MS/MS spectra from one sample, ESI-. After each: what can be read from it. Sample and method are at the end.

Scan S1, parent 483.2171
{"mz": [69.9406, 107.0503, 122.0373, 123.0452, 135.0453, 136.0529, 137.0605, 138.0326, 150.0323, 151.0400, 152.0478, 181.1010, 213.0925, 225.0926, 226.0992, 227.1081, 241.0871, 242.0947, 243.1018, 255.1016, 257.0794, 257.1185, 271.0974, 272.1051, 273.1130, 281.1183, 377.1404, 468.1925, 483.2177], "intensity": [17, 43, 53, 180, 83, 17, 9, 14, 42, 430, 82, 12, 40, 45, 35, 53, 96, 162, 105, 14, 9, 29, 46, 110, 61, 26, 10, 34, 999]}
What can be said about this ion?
Ranked ion formulas (unconfirmed): C31H31O5- (91% of fragment height); C23H35N2O7S- (100% of fragment height). The first would be C31H32O5 as [M-H]-. If C31H31O5-: fragments: 281.1183 C18H17O3-, 273.1130 C16H17O4-, 271.0974 C16H15O4-, 257.1185 C16H17O3-, 243.1018 C15H15O3-, 241.0871 C15H13O3-, 227.1081 C15H15O2-, 225.0926 C15H13O2-, 213.0925 C14H13O2-, 151.0400 C8H7O3-, 135.0453 C8H7O2-, 123.0452 C7H7O2-, 107.0503 C7H7O-. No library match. CE 27.5.

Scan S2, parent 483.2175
{"mz": [106.0424, 107.0502, 123.0450, 135.0452, 136.0528, 137.0607, 148.0535, 149.0607, 175.0397, 176.0479, 181.1020, 197.0969, 211.0765, 213.0923, 215.0712, 225.0919, 226.0996, 227.1075, 239.0715, 239.1083, 241.0865, 242.0581, 255.1023, 256.0745, 256.1089, 257.0808, 257.1181, 265.0867, 267.1028, 297.1136, 344.1415, 345.1494, 347.1271, 427.1907, 439.2278, 483.2175], "intensity": [17, 97, 7, 192, 13, 12, 7, 18, 15, 28, 43, 10, 14, 10, 11, 137, 115, 51, 15, 11, 13, 10, 24, 51, 29, 35, 23, 7, 23, 19, 8, 10, 19, 25, 7, 999], "ann": ["", "C7H7O-", "", "C8H7O2-", "", "C8H9O2-", "", "C9H9O2-", "C10H7O3-", "C10H8O3-•", "C14H13-", "C14H13O-", "C14H11O2-", "C14H13O2-", "C13H11O3-", "C15H13O2-", "C15H14O2-•", "C15H15O2-", "C15H11O3-", "C16H15O2-", "C15H13O3-", "", "C16H15O3-", "C15H12O4-•", "", "", "C16H17O3-", "", "C17H15O3-", "C18H17O4- loss of C13H14O", "", "C23H21O3- loss of C8H10O2", "", "C28H27O4- loss of C3H4O", "", "C31H31O5- (precursor)"]}
What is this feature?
Best ion formula, uncertain: C31H31O5-. CE 27.5.

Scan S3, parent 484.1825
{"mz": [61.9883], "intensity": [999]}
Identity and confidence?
Best ion formula, uncertain: C22H30NO11-. CE 27.5.

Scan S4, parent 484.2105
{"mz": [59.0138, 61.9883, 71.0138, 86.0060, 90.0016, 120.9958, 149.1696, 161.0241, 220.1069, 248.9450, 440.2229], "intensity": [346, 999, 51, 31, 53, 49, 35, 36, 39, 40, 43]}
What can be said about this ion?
Low-mass fragments fit 71.0138 C3H3O2-, 59.0138 C2H3O2-. Formula: undetermined. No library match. CE 27.5.

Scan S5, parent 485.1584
{"mz": [59.0137, 61.9883, 71.0140, 82.9542, 85.0295, 99.0092, 113.0243, 116.9288, 121.0294, 130.0873, 161.0245, 161.0455, 172.0246, 191.0569, 272.1055, 273.1082, 287.1290, 288.1328, 303.7902, 449.1811, 450.1867], "intensity": [62, 111, 32, 32, 40, 28, 30, 20, 410, 69, 31, 40, 20, 20, 639, 29, 999, 69, 23, 358, 24], "ann": ["C2H3O2-", "", "", "", "C4H5O2-", "", "", "", "C7H5O2-", "", "", "C6H9O5-", "", "", "C16H16O4-•", "", "C17H19O4- loss of C6H11ClO5", "", "", "C23H29O9- loss of HCl", ""]}
Annotation?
Best ion formula, uncertain: C23H30ClO9-. CE 27.5.

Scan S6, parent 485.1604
{"mz": [70.9369, 111.0087, 161.0607, 163.0395, 173.0597, 175.0397, 188.0474, 189.0563, 201.0567, 203.0354, 211.0771, 213.0927, 216.0425, 217.0506, 225.0921, 239.0714, 241.0869, 245.0455, 259.0604, 265.0872, 279.1020, 293.0822, 307.0988, 324.0979, 335.1285, 336.0967, 350.1158, 371.1638, 397.1813, 398.1523, 413.1735, 423.1619, 441.1707, 442.1725, 467.1869, 485.1560], "intensity": [61, 72, 64, 95, 57, 123, 97, 58, 79, 74, 73, 92, 230, 163, 200, 145, 172, 230, 97, 85, 125, 285, 504, 60, 59, 59, 77, 64, 240, 282, 130, 63, 999, 91, 110, 101], "ann": ["", "C5H3O3-", "C10H9O2-", "C9H7O3-", "", "C10H7O3-", "", "C11H9O3-", "C12H9O3-", "C11H7O4-", "C14H11O2-", "C14H13O2-", "C12H8O4-•", "C12H9O4-", "C15H13O2-", "C15H11O3-", "C15H13O3-", "C13H9O5-", "C14H11O5-", "C17H13O3-", "C18H15O3-", "C18H13O4- loss of C11H12O3", "C19H15O4- loss of C10H10O3", "", "C21H19O4- loss of C8H6O3", "", "", "", "C27H25O3- loss of C2O4", "C26H22O4-•", "", "C28H23O4- loss of CH2O3", "C28H25O5- loss of CO2", "", "", "C29H25O7- (precursor)"]}
What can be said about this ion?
Best ion formula, uncertain: C29H25O7-. CE 27.5.

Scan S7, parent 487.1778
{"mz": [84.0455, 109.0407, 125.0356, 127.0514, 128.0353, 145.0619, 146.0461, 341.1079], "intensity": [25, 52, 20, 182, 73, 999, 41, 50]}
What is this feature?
Ranked ion formulas (unconfirmed): C17H31N2O14- (100% of fragment height); C30H23N4O3- (94% of fragment height). If C17H31N2O14-: fragments: 341.1079 C12H21O11-, 146.0461 C5H8NO4-, 145.0619 C5H9N2O3-, 128.0353 C5H6NO3-, 127.0514 C5H7N2O2-, 109.0407 C5H5N2O-. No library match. CE 27.5.

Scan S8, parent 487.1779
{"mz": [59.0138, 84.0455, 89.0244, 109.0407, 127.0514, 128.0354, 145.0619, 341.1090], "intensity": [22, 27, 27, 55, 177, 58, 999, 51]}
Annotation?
Ranked ion formulas (unconfirmed): C17H31N2O14- (97% of fragment height). If C17H31N2O14-: fragment formulas: 341.1090 C12H21O11-, 145.0619 C5H9N2O3-, 128.0354 C5H6NO3-, 127.0514 C5H7N2O2-, 109.0407 C5H5N2O-. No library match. CE 27.5.

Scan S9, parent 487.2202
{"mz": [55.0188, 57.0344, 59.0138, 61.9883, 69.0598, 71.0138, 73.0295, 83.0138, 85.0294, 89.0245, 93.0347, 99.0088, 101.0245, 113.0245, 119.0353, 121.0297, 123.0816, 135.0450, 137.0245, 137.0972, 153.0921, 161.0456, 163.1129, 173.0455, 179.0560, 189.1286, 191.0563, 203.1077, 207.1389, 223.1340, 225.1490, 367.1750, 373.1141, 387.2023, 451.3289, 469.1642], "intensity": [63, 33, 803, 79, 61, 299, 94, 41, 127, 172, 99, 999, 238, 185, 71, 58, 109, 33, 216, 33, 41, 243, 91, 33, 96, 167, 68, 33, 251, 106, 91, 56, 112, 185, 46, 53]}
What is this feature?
Low-mass fragments fit 163.1129 C11H15O-, 161.0456 C6H9O5-, 123.0816 C8H11O-, 119.0353 C4H7O4-, 113.0245 C5H5O3-, 101.0245 C4H5O3-, 99.0088 C4H3O3-, 93.0347 C6H5O-, 89.0245 C3H5O3-, 85.0294 C4H5O2-, 73.0295 C3H5O2-, 71.0138 C3H3O2-, 59.0138 C2H3O2-, 55.0188 C3H3O-. Ranked ion formulas (unconfirmed): C23H35O11- (100% of fragment height). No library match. CE 27.5.

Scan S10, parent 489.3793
{"mz": [59.0138, 355.3203], "intensity": [999, 23], "ann": ["C2H3O2-", ""]}
Best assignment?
Best ion formula, uncertain: C27H53O7-. CE 27.5.

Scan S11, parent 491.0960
{"mz": [59.0138, 71.0138, 85.0296, 89.0244, 101.0243, 113.0244, 120.9966, 135.0452, 136.0488, 139.0402, 179.0350, 181.1233, 285.1344, 297.0977, 341.0876, 377.0643, 455.1187], "intensity": [155, 37, 21, 24, 27, 43, 26, 999, 23, 53, 155, 27, 20, 45, 251, 194, 22], "ann": ["C2H3O2-", "", "", "", "", "C5H5O3-", "", "C8H7O2-", "", "C7H7O3-", "C9H7O4-", "", "", "C14H17O7- loss of C6H7ClO5", "C15H17O9- loss of C5H7ClO3", "C15H18ClO9- loss of C5H6O3", ""]}
What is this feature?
C20H24ClO12-; most likely C20H24O12 as [M+Cl]-. No structure assigned. CE 27.5.

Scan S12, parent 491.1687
{"mz": [59.0138, 61.9882, 71.0138, 73.0294, 83.0138, 85.0294, 89.0245, 93.0345, 101.0243, 113.0245, 118.9806, 119.0346, 122.0611, 135.0452, 139.0400, 143.0352, 149.0455, 161.0454, 164.0711, 173.0454, 191.0561, 371.2083, 377.1814, 389.2174, 431.2263, 447.1734, 491.1758], "intensity": [999, 27, 184, 293, 73, 72, 82, 26, 269, 124, 30, 33, 21, 35, 120, 23, 50, 96, 31, 29, 99, 47, 23, 22, 33, 22, 81], "ann": ["C2H3O2-", "", "C3H3O2-", "C3H5O2-", "C4H3O2-", "C4H5O2-", "C3H5O3-", "", "C4H5O3-", "C5H5O3-", "", "", "", "", "C7H7O3-", "", "C5H9O5-", "C6H9O5-", "", "", "C7H11O6-", "C19H31O7- loss of C3HClO3", "", "", "", "", ""]}
Which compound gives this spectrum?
Best ion formula, uncertain: C22H32ClO10-. CE 27.5.

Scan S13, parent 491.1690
{"mz": [59.0138, 71.0138, 73.0295, 83.0139, 85.0295, 89.0244, 95.0141, 101.0244, 113.0245, 118.9814, 119.0350, 131.0347, 137.0975, 139.0401, 143.0348, 149.0454, 161.0454, 191.0564, 221.0672, 377.1823, 411.2031], "intensity": [999, 154, 269, 54, 35, 80, 21, 254, 138, 21, 51, 35, 61, 99, 34, 56, 127, 26, 42, 29, 20], "ann": ["C2H3O2-", "C3H3O2-", "C3H5O2-", "C4H3O2-", "", "C3H5O3-", "", "C4H5O3-", "C5H5O3-", "", "C4H7O4-", "", "C9H13O-", "C7H7O3-", "", "C5H9O5-", "C6H9O5-", "", "C8H13O7-", "", ""]}
Which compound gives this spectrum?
Best ion formula, uncertain: C22H32ClO10-. CE 27.5.

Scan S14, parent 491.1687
{"mz": [59.0138, 61.9883, 69.0757, 71.0138, 73.0295, 83.0138, 85.0295, 89.0244, 95.0504, 101.0244, 113.0244, 118.9809, 119.0350, 131.0350, 137.0970, 139.0401, 143.0352, 149.0455, 161.0455, 179.0345, 221.0669, 377.1801], "intensity": [999, 20, 67, 199, 271, 64, 46, 89, 21, 277, 130, 21, 36, 22, 51, 236, 30, 67, 126, 27, 36, 40], "ann": ["C2H3O2-", "", "", "C3H3O2-", "C3H5O2-", "C4H3O2-", "C4H5O2-", "C3H5O3-", "", "C4H5O3-", "C5H5O3-", "", "", "", "C9H13O-", "C7H7O3-", "", "C5H9O5-", "C6H9O5-", "", "", ""]}
Identity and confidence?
Best ion formula, uncertain: C22H32ClO10-. CE 27.5.

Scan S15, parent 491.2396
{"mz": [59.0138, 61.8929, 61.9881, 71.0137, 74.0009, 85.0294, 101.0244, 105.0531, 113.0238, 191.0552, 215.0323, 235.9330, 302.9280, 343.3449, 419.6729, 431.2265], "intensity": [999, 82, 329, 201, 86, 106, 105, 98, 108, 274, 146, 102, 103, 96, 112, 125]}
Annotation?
Low-mass fragments fit 101.0244 C4H5O3-, 85.0294 C4H5O2-, 71.0137 C3H3O2-, 59.0138 C2H3O2-. Formula: undetermined. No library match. CE 27.5.

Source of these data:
Organism listed for the study: Stemona japonica
Acquired on: Q Exactive
Project: Reference metabolome of Stemona japonica, several tissues, redundant spectra removed
